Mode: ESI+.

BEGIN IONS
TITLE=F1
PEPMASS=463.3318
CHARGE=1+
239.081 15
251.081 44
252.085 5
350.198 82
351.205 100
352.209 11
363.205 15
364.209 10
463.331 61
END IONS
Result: [M+H]+ of C30H42N2O2; a weak lead is 1,4-bis(octylamino)anthracene-9,10-dione, CCCCCCCCNc1ccc(NCCCCCCCC)c2c1C(=O)c1ccccc1C2=O or something close to it. Confidence 0.52. RT 12.7 min.
Possible structures for C30H42N2O2 [M+H]+ (probability): 1,4-bis(octylamino)anthracene-9,10-dione, CCCCCCCCNc1ccc(NCCCCCCCC)c2c1C(=O)c1ccccc1C2=O 0.26 | 1,4-bis(2-ethylhexylamino)anthracene-9,10-dione, CCCCC(CC)CNc1ccc(NCC(CC)CCCC)c2c1C(=O)c1ccccc1C2=O 0.26 | something else 0.48
Fragment ions: 239.081: C14H11N2O2+ | 251.081: C15H11N2O2+ | 350.198: C22H26N2O2+• | 351.205: C22H27N2O2+ (loss of C8H16) | 363.205: C23H27N2O2+ (loss of C7H16) | 463.331: precursor

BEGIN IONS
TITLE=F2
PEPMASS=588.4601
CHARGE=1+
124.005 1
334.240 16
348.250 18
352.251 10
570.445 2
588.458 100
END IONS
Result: Composition C34H63NNaO5+; not identified further. A better scan would help confirm this. RT 12.8 min.

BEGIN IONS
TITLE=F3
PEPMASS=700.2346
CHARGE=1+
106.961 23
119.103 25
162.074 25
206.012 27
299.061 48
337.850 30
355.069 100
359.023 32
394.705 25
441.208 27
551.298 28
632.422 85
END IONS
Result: Likely siloxane background ion. A better scan would help confirm this. Confidence 0.93. RT 12.9 min.

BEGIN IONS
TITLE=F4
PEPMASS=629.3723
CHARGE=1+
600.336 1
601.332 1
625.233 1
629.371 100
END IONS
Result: Composition C38H55NaO4P+; not identified further. This ion alone may not settle the call. RT 13.0 min.

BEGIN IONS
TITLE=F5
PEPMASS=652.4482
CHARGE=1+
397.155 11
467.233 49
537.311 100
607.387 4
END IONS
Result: Ranked ion formulas (unconfirmed): C40H63NO4P+, score 0.25. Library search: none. RT 13.1 min.

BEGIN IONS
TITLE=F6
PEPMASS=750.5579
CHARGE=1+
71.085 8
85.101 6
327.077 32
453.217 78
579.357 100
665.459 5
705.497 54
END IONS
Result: Losses from the precursor: C2H7N to 705.497. Small ions: 85.101 C6H13+, 71.085 C5H11+. No confident formula. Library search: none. RT 13.2 min.

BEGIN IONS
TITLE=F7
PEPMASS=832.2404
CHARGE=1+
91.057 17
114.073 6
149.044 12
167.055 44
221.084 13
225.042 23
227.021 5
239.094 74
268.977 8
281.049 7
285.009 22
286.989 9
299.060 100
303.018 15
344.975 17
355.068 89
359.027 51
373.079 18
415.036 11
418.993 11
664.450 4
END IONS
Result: Likely siloxane background ion. Confidence 0.95. RT 13.5 min.

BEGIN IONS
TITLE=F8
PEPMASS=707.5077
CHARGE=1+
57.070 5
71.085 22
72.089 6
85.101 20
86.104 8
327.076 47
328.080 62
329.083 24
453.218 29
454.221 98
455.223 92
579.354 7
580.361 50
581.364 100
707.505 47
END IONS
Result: Best ion formula, uncertain: C45H70O4P+. The selected precursor is its M+2 isotope peak. RT 13.6 min.

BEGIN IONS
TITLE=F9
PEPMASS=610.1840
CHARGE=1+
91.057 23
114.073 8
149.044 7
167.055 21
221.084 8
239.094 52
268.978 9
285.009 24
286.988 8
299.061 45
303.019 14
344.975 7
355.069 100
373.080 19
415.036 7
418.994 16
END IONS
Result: Likely siloxane background ion. Confidence 0.95. RT 13.7 min.

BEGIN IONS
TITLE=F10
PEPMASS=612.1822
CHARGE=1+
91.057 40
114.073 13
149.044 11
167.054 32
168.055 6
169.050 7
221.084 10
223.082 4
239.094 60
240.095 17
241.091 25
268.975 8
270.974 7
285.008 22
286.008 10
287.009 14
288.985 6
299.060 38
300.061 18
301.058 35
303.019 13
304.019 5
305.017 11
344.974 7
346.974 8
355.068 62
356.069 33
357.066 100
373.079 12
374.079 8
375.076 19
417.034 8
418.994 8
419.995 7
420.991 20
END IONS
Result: Small ions: 169.050 C9H5N4+, 149.044 C5H9O5+. No confident formula. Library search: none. RT 13.7 min.

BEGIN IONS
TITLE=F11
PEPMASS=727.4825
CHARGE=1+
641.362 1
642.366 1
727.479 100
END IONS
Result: Best ion formula, uncertain: C45H69NaO4P+. This ion alone may not settle the call. RT 13.8 min.

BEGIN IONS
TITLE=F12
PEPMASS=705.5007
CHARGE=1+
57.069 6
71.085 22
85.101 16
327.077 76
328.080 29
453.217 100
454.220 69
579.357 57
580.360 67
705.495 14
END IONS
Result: Ion C45H70O4P+, likely [M+H]+ of C45H69O4P; structure open. Confidence 0.72. RT 13.8 min.
Possible structures for C45H69O4P [M+H]+ (probability): tris(4-nonylphenyl) phosphate, CCCCCCCCCc1ccc(OP(=O)(Oc2ccc(CCCCCCCCC)cc2)Oc2ccc(CCCCCCCCC)cc2)cc1 0.09 | tris(2-nonylphenyl) phosphate, CCCCCCCCCc1ccccc1OP(=O)(Oc1ccccc1CCCCCCCCC)Oc1ccccc1CCCCCCCCC 0.08 | tris[2-(7-methyloctyl)phenyl] phosphate, CC(C)CCCCCCc1ccccc1OP(=O)(Oc1ccccc1CCCCCCC(C)C)Oc1ccccc1CCCCCCC(C)C 0.04 | something else 0.79
Fragment ions: 57.069: C4H9+ | 71.085: C5H11+ | 85.101: C6H13+ | 327.077: C18H16O4P+ | 453.217: C27H34O4P+ | 579.357: C36H52O4P+ (loss of C9H18) | 705.495: precursor

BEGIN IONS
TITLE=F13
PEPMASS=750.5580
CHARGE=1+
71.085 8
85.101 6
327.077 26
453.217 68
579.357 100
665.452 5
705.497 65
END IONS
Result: Losses from the precursor: C2H7N to 705.497. Small ions: 85.101 C6H13+, 71.085 C5H11+. No confident formula. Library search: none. RT 13.8 min.

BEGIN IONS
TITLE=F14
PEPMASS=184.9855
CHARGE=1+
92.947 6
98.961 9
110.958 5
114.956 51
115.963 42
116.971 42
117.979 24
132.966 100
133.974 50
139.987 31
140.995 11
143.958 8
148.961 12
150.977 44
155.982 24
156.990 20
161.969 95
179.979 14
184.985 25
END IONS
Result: Likely inorganic or metal-containing ion. Confidence 0.80. RT 13.9 min.

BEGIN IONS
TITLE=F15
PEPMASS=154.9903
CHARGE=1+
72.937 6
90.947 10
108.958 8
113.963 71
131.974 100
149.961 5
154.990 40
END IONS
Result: Likely inorganic or metal-containing ion. Confidence 0.80. RT 14.0 min.

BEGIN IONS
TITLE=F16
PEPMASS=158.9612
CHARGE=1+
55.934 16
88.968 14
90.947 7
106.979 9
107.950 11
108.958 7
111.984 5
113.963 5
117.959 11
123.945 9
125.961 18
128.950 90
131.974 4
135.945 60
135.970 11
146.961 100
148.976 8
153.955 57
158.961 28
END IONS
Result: Likely inorganic or metal-containing ion. Confidence 0.80. RT 14.0 min.

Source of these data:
Source given for the study: environmental samples
MS platform: LTQ Orbitrap Elite
Material: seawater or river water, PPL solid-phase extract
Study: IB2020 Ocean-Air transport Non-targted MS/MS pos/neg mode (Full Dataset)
